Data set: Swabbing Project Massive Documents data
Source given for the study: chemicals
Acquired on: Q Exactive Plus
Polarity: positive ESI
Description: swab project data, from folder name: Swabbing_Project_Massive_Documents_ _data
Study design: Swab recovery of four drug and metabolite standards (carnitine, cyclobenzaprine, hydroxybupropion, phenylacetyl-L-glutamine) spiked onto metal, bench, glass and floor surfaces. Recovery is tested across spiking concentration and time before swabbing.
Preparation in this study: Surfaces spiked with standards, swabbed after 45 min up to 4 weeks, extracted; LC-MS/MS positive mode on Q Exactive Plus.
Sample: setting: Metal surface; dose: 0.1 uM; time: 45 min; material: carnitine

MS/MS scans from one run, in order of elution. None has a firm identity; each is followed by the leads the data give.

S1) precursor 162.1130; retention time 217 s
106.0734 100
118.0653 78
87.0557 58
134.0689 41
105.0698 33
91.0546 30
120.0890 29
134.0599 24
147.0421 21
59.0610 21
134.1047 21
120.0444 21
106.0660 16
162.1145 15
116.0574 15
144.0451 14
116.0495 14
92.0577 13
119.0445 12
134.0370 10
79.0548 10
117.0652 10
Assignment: Ion formula C7H16NO3+; adduct and structure open. Some main peaks are unassigned, so the spectrum may be mixed.

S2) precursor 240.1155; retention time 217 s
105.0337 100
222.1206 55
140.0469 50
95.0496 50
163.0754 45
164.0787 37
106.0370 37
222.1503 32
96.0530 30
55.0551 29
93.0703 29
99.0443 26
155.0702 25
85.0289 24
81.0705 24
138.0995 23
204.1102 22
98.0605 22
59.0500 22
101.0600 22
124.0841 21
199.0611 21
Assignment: By mass alone: 93.0703 C7H9+, 81.0705 C6H9+, 59.0500 C3H7O+, 55.0551 C4H7+. Formula: undetermined. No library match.

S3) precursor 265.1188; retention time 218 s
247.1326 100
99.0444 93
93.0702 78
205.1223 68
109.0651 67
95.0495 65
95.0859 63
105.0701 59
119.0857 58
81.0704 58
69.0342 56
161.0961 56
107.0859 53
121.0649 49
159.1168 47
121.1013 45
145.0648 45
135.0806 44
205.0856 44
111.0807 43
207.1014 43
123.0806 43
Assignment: Ion formula C13H17N2O4+; adduct and structure open. Likely class: Carboxylic acids and derivatives. This scan alone may not settle the call.
Peaks:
m/z 69.0342 C4H5O+
m/z 81.0704 C6H9+
m/z 93.0702 C7H9+
m/z 95.0495 C6H7O+
m/z 95.0859 C7H11+
m/z 99.0444 C5H7O2+
m/z 105.0701 C8H9+
m/z 107.0859 C8H11+
m/z 109.0651 C7H9O+
m/z 111.0807 C7H11O+
m/z 119.0857 C9H11+
m/z 121.0649 C8H9O+
m/z 121.1013 C9H13+
m/z 123.0806 C8H11O+
m/z 135.0806 C9H11O+
m/z 145.0648 C10H9O+
m/z 159.1168 C12H15+
m/z 161.0961 C11H13O+
m/z 205.0856 C12H13O3+
m/z 207.1014 C12H15O3+
